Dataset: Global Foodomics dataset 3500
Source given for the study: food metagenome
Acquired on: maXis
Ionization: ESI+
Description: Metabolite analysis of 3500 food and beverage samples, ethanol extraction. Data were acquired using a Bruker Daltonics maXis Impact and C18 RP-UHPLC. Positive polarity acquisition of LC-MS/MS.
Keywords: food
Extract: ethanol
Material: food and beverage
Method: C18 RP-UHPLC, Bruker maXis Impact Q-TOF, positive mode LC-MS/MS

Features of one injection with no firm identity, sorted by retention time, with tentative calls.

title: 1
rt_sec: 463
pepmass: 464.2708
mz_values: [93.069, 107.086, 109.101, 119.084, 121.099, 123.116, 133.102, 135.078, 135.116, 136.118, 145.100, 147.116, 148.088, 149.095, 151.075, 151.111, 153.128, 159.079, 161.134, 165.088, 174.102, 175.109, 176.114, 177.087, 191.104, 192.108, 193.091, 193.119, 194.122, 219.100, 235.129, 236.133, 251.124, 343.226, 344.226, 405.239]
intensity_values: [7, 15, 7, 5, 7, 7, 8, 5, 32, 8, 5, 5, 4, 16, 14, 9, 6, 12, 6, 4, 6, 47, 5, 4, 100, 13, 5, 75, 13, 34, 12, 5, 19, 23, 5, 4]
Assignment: Low-mass fragments fit 174.102 C10H12N3+, 109.101 C8H13+, 107.086 C8H11+, 93.069 C7H9+. Formula: undetermined. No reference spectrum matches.

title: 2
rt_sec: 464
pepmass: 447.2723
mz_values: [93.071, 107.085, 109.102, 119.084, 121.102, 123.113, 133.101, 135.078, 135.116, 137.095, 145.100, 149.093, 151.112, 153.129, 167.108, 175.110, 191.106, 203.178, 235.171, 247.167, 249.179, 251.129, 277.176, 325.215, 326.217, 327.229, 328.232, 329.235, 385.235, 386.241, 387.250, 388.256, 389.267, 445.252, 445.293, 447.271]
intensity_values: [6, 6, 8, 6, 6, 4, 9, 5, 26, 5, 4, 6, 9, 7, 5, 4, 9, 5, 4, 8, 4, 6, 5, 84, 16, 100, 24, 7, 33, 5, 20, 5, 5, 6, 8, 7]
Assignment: Ion C24H40NaO6+, likely [M+Na]+ of C24H40O6; structure open. Estimated probability 0.77.
Annotated peaks: 107.085 C8H11+; 135.078 C7H12NaO+; 137.095 C9H13O+; 175.110 C10H16NaO+; 191.106 C12H15O2+; 203.178 C15H23+; 277.176 C15H26NaO3+ (loss of C9H14O3); 327.229 C20H32NaO2+ (loss of C4H8O4); 387.250 C22H36NaO4+ (loss of C2H4O2); 447.271 C24H40NaO6+ precursor

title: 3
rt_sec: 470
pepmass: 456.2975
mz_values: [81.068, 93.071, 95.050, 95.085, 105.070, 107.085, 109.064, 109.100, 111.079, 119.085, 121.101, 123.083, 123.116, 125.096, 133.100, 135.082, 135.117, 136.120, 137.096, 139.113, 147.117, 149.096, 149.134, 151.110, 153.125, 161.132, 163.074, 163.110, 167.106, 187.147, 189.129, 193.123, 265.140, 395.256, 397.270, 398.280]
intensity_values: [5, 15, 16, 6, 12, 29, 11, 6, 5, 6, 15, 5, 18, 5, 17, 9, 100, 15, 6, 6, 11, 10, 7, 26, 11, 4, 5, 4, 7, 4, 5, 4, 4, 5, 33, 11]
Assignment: Ion C24H42NO7+, likely [M+NH4]+ of C24H38O7; structure open. Estimated probability 0.84.
Annotated peaks: 93.071 C7H9+; 95.050 C6H7O+; 95.085 C7H11+; 105.070 C8H9+; 107.085 C8H11+; 109.064 C7H9O+; 109.100 C8H13+; 119.085 C9H11+; 125.096 C8H13O+; 137.096 C9H13O+; 147.117 C11H15+; 161.132 C12H17+; 167.106 C10H15O2+; 187.147 C14H19+; 193.123 C12H17O2+

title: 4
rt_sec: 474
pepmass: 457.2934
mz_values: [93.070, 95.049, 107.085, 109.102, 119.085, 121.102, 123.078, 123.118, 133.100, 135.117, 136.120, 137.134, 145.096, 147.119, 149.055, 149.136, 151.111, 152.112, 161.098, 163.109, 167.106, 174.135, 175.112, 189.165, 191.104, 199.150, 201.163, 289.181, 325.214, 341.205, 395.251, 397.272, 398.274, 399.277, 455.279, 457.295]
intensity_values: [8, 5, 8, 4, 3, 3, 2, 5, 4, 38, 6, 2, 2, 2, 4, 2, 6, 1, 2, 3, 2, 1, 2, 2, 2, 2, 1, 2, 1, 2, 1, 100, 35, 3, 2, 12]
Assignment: Ion formula probably C26H42NaO5+. Estimated probability 0.51.
Annotated peaks: 93.070 C7H9+; 95.049 C6H7O+; 107.085 C8H11+; 397.272 C24H38NaO3+ (loss of C2H4O2); 457.295 C26H42NaO5+ precursor

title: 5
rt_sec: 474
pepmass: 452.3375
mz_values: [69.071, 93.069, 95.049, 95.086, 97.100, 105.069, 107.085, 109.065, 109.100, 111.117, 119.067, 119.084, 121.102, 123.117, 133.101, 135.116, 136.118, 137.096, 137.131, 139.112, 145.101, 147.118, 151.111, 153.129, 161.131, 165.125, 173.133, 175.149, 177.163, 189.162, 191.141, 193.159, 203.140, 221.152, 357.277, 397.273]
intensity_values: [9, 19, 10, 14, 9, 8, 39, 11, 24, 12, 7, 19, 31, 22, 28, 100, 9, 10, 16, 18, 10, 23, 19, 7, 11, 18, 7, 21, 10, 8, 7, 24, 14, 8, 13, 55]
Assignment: Ion formula probably C26H46NO5+. Estimated probability 0.85.
Annotated peaks: 95.049 C6H7O+; 95.086 C7H11+; 97.100 C7H13+; 105.069 C8H9+; 107.085 C8H11+; 109.065 C7H9O+; 111.117 C8H15+; 137.096 C9H13O+; 139.112 C9H15O+; 145.101 C11H13+; 147.118 C11H15+; 173.133 C13H17+; 175.149 C13H19+; 177.163 C13H21+; 193.159 C13H21O+; 221.152 C14H21O2+; 357.277 C24H37O2+ (loss of C2H9NO3)

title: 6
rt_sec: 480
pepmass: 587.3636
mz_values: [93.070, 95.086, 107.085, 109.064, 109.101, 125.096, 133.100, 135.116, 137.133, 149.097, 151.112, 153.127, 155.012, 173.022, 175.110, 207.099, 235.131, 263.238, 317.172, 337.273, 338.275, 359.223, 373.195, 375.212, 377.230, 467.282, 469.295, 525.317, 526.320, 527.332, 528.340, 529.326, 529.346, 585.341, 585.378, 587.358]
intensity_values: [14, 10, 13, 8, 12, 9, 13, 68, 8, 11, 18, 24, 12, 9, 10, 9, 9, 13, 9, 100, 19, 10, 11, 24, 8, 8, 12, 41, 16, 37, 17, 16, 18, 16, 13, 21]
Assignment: Low-mass fragments fit 137.133 C10H17+, 109.101 C8H13+, 107.085 C8H11+, 95.086 C7H11+, 93.070 C7H9+. Formula: undetermined. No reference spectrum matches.

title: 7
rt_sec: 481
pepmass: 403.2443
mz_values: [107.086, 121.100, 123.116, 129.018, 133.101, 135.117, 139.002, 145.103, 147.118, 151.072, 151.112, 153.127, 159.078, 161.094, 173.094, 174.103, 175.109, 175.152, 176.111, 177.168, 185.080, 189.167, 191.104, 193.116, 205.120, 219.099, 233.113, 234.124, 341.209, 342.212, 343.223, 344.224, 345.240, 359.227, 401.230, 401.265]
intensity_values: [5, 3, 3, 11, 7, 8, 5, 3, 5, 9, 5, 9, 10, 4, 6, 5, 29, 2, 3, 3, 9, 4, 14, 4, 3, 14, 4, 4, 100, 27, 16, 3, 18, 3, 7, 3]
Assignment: Ion C22H36NaO5+, likely [M+Na]+ of C22H36O5; structure open. Estimated probability 0.84.
Annotated peaks: 107.086 C8H11+; 129.018 C5H5O4+; 151.072 C7H12NaO2+; 159.078 C9H12NaO+; 161.094 C9H14NaO+; 173.094 C10H14NaO+; 175.109 C10H16NaO+; 185.080 C9H13O4+; 191.104 C10H16NaO2+; 219.099 C11H16NaO3+ (loss of C11H20O2); 233.113 C12H18NaO3+ (loss of C10H18O2); 343.223 C20H32NaO3+ (loss of C2H4O2)

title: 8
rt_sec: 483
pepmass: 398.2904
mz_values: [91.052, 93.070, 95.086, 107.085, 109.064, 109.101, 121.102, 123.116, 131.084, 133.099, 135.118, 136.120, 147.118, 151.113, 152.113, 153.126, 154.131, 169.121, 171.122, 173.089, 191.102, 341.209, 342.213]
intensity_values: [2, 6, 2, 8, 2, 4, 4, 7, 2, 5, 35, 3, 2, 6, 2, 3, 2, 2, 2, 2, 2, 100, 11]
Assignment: Ion formula probably C22H40NO5+. Much of the strong signal is not assigned to this ion.
